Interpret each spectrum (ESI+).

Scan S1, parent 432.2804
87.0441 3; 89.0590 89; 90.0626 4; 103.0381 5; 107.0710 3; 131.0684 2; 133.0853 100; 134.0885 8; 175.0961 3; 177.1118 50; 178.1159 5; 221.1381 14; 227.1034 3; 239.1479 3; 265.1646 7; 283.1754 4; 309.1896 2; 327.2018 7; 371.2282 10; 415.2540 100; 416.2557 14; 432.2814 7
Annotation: Ion formula C18H42NO10+; adduct and structure open. Likely class: Organooxygen compounds. RT = 149 s

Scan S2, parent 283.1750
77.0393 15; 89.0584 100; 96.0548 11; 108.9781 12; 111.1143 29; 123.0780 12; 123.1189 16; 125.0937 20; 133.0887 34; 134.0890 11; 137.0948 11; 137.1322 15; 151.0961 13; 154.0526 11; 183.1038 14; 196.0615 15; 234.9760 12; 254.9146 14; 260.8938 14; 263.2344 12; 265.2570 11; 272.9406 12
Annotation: Tentatively Hexaethylene glycol, OCCOCCOCCOCCOCCOCCO (C12H26O7, [M+H]+). Much of the strong signal is not assigned to this ion. RT = 83 s

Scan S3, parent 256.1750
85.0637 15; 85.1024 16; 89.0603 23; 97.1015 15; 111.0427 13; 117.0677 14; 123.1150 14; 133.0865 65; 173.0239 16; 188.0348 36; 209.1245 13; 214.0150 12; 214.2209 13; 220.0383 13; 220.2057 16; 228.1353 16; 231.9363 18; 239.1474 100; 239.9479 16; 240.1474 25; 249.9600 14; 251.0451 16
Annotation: Mass differences fit NH3 to 239.1474. Tentative composition C10H26NO6+. Another ion of the same compound would help confirm this. Much of the strong signal is not assigned to this ion. RT = 54 s

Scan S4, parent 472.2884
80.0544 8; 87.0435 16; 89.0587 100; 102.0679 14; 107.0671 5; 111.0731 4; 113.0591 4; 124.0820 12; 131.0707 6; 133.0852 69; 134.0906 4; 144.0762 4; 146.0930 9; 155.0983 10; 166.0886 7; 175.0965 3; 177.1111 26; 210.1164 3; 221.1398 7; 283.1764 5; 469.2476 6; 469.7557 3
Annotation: Small ions: 133.0852 C6H13O3+, 89.0587 C4H9O2+, 87.0435 C4H7O2+. Often a marker: 133.0852 (polyethylene glycol unit), 89.0587 (polyethylene glycol unit); isomers are possible. RT = 166 s

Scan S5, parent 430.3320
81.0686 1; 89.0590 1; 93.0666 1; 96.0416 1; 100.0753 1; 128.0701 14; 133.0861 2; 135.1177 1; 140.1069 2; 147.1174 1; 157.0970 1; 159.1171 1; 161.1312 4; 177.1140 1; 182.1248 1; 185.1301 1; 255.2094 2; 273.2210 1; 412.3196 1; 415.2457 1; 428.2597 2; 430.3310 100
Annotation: Tentative composition C27H44NO3+. RT = 183 s

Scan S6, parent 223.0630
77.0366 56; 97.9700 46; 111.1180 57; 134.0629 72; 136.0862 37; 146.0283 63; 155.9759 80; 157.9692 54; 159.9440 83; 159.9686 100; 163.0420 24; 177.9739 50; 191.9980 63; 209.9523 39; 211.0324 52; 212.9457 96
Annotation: Mass differences fit C2H4O2 to 163.0420. Small ions: 136.0862 C7H10N3+. RT = 100 s

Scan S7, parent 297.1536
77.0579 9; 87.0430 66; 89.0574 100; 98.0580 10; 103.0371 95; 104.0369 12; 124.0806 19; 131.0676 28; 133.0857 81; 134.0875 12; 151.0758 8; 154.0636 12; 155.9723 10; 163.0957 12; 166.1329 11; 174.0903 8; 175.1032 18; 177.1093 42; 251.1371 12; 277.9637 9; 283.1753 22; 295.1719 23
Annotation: Ion formula C12H25O8+; adduct and structure open. Much of the strong signal is not assigned to this ion. RT = 135 s

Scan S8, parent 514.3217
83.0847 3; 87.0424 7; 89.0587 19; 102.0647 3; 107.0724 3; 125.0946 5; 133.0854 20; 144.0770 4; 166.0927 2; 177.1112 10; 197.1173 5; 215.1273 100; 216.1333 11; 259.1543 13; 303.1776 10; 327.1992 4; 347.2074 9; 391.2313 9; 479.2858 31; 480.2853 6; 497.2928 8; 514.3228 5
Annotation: Ion C23H48NO11+, likely [M+NH4]+ of C23H44O11; structure open. RT = 176 s

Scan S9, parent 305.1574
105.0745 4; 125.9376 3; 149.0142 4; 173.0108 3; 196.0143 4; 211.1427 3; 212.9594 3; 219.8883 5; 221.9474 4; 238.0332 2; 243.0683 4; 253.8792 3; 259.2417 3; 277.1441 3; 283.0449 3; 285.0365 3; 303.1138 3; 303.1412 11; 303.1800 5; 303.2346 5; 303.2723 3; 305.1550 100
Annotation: Tentative composition C12H26NaO7+. Another ion of the same compound would help confirm this. RT = 114 s

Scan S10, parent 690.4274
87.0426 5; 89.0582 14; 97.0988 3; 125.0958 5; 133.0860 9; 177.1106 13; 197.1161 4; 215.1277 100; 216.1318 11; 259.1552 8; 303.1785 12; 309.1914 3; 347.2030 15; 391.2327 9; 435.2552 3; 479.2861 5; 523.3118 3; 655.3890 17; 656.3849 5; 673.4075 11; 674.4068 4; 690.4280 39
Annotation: Mass differences fit H2O + NH3 to 655.3890. Ion C31H64NO15+, likely [M+NH4]+ of C31H60O15; structure open. RT = 181 s

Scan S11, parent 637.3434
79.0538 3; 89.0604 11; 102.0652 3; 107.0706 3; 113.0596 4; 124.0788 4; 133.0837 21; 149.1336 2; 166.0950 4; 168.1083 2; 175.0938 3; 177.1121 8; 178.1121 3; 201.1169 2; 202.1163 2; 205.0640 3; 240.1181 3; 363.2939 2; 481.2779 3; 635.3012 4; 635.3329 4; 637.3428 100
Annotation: Small ions: 113.0596 C6H9O2+, 102.0652 C3H8N3O+, 79.0538 C6H7+. RT = 174 s

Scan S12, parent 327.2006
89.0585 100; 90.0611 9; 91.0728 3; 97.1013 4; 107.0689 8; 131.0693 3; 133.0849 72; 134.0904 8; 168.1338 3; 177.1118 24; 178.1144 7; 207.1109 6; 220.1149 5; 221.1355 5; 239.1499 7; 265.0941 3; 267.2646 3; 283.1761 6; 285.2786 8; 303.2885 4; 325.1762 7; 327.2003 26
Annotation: Tentatively heptaethylene glycol, OCCOCCOCCOCCOCCOCCOCCO (C14H30O8, [M+H]+). This scan alone may not settle the call. RT = 137 s.
Ranked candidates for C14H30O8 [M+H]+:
heptaethylene glycol, OCCOCCOCCOCCOCCOCCOCCO, p=69%
other, p=31%

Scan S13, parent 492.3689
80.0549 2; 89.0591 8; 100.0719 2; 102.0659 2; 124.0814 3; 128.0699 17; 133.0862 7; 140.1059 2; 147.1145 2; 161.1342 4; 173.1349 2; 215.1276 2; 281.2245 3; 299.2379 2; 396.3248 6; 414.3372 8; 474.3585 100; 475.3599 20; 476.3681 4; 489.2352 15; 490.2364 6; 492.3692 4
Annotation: Small ions: 128.0699 C6H10NO2+, 89.0591 C4H9O2+. RT = 176 s

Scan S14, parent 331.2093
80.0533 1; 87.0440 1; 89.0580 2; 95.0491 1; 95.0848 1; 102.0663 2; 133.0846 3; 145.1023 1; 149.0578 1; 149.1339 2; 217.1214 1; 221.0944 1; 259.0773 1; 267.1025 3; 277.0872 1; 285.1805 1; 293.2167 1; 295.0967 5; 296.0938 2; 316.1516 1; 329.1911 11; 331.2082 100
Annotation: Small ions: 95.0848 C7H11+, 95.0491 C6H7O+, 87.0440 C4H7O2+. RT = 166 s

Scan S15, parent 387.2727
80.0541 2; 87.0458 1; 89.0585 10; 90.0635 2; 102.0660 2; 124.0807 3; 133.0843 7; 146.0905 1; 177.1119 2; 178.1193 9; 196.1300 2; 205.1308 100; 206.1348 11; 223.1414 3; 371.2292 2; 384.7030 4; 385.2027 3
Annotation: Tentative composition C20H36N4NaO2+. This scan alone may not settle the call. RT = 163 s

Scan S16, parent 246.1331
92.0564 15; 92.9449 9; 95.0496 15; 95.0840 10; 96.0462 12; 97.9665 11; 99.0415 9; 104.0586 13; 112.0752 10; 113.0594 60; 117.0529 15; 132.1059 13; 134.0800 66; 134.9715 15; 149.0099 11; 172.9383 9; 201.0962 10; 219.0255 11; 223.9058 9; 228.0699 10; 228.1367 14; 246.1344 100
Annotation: Small ions: 134.0800 C5H12NO3+, 113.0594 C6H9O2+, 112.0752 C6H10NO+. RT = 77 s

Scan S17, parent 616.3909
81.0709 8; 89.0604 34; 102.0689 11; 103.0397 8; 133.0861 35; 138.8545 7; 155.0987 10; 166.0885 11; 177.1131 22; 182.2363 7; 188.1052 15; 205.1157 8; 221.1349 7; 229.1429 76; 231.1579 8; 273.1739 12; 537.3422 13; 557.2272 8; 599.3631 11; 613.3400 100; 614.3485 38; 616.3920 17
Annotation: Mass differences fit NH3 to 599.3631. RT = 186 s

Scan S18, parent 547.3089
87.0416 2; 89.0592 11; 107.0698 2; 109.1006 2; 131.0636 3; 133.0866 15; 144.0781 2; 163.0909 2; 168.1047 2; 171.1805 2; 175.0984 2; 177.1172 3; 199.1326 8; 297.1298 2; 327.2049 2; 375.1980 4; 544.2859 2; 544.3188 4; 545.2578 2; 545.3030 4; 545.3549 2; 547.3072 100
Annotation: Tentative composition C27H47O11+. This scan alone may not settle the call. RT = 184 s

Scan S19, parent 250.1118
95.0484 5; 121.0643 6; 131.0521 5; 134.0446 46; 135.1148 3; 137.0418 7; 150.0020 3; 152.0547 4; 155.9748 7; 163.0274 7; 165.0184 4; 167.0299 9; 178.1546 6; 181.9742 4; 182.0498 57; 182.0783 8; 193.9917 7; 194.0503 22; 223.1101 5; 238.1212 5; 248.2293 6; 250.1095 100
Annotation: Mass differences fit C5H8 to 182.0498. Tentative composition C11H16N5S+. This scan alone may not settle the call. RT = 189 s

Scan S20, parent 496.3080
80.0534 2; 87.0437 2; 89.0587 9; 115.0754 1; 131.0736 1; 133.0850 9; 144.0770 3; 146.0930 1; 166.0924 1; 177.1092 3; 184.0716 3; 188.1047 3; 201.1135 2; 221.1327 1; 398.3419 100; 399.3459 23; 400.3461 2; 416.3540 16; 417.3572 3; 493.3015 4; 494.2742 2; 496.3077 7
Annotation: Small ions: 133.0850 C6H13O3+, 89.0587 C4H9O2+. RT = 171 s

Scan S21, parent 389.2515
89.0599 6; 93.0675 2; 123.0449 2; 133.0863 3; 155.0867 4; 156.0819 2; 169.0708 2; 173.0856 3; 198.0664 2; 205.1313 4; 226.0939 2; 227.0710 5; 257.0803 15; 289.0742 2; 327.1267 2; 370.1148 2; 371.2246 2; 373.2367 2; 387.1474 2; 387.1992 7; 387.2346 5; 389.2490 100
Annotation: Small ions: 169.0708 C6H9N4O2+. RT = 175 s

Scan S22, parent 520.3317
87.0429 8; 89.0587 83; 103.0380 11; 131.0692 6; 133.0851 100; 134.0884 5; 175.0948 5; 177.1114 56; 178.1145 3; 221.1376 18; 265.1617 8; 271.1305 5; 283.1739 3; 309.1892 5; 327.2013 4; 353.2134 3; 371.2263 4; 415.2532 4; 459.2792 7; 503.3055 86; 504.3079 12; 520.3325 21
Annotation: Likely undecaethylene glycol, OCCOCCOCCOCCOCCOCCOCCOCCOCCOCCOCCO (C22H46O12, [M+NH4]+). Likely class: Organooxygen compounds. RT = 153 s.
Ranked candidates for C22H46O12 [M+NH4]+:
undecaethylene glycol, OCCOCCOCCOCCOCCOCCOCCOCCOCCOCCOCCO, p=85%
other, p=15%

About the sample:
Organism: Homo sapiens
Mass spectrometer: maXis
Method: maXis QTOF LC-MS
Data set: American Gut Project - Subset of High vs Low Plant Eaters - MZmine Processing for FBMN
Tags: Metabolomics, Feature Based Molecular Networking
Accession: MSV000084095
